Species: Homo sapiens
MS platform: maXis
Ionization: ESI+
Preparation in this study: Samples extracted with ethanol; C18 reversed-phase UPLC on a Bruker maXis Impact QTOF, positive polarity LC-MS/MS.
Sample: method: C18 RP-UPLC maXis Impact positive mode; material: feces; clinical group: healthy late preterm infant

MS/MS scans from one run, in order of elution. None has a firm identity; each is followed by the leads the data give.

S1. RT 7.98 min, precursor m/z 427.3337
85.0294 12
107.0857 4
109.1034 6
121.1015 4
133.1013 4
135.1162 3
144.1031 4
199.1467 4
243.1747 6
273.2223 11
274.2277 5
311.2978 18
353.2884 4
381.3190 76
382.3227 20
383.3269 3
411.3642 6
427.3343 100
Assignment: By mass alone: 121.1015 C9H13+, 85.0294 C4H5O2+. Ranked ion formulas (unconfirmed): C27H43N2O2+ (score 0.13, explains 81%). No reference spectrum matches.

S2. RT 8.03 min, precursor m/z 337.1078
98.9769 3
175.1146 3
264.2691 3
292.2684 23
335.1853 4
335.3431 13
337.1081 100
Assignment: Ion formula probably C18H18NaO5+. A better scan would help confirm this.

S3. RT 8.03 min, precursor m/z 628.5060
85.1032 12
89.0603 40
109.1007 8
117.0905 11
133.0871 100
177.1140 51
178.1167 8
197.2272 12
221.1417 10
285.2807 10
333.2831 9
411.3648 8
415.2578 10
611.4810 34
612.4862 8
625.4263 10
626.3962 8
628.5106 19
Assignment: Precursor loses NH3 to 611.4810. Ion formula probably C32H70NO10+. A better scan would help confirm this.

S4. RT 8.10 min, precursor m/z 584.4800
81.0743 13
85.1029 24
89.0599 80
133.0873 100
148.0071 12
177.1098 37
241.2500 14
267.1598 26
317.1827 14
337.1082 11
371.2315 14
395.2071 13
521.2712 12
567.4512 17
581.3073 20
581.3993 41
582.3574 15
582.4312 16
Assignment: Precursor loses NH3 to 567.4512. [M+NH4]+ of C30H62O9; a weak lead is CCCCCCCCCCCCCCOCCOCCOCCOCCOCCOCCOCCOCCO or something close to it. A better scan would help confirm this.
Structure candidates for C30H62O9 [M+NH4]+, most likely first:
  CCCCCCCCCCCCCCOCCOCCOCCOCCOCCOCCOCCOCCO (50%)
  something else (50%)

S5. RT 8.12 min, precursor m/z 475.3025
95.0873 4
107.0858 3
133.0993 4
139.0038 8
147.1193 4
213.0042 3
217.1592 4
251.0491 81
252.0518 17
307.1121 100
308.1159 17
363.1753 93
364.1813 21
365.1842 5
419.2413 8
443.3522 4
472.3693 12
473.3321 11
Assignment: C28H44O4P+; most likely C28H43O4P as [M+H]+. No structure assigned. Likely class: Organic phosphoric acids and derivatives.
Structure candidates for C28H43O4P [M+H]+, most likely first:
  bis(2,4-ditert-butylphenyl) hydrogen phosphate, CC(C)(C)c1ccc(OP(=O)(O)Oc2ccc(C(C)(C)C)cc2C(C)(C)C)c(C(C)(C)C)c1 (30%)
  bis(2,6-ditert-butylphenyl) hydrogen phosphate, CC(C)(C)c1cccc(C(C)(C)C)c1OP(=O)(O)Oc1c(C(C)(C)C)cccc1C(C)(C)C (7%)
  CC(C)(C)CC(C)(C)c1ccc(OP(=O)(O)Oc2ccc(C(C)(C)CC(C)(C)C)cc2)cc1 (4%)
  bis(3,5-ditert-butylphenyl) hydrogen phosphate, CC(C)(C)c1cc(OP(=O)(O)Oc2cc(C(C)(C)C)cc(C(C)(C)C)c2)cc(C(C)(C)C)c1 (3%)
  something else (56%)

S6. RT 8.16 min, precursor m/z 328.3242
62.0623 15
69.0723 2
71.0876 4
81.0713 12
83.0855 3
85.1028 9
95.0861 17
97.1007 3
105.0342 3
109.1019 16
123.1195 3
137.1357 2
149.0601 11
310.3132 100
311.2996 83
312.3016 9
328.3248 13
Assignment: Precursor loses NH3 to 311.2996, H2O to 310.3132. Main product ions: 310.3132 C20H40NO+, 95.0861 C7H11+. [M+H]+ of C20H41NO2; a weak lead is NAE 18:0, CCCCCCCCCCCCCCCCCC(=O)NCCO or something close to it.
Structure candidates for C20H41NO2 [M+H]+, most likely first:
  NAE 18:0, CCCCCCCCCCCCCCCCCC(=O)NCCO (37%)
  something else (63%)

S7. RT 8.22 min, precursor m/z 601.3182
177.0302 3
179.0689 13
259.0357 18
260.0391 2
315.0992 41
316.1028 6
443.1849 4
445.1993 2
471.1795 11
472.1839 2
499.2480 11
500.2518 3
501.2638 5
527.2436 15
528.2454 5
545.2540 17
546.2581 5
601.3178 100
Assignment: Precursor loses C4H8 to 545.2540. C28H51NaO10P+; most likely C28H51O10P as [M+Na]+. No structure assigned. A better scan would help confirm this.

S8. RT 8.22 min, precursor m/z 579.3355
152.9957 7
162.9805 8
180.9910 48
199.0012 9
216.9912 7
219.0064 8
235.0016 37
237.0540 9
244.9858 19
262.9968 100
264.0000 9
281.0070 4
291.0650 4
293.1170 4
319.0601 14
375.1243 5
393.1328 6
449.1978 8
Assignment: Ion formula probably C28H52O10P+. A better scan would help confirm this.
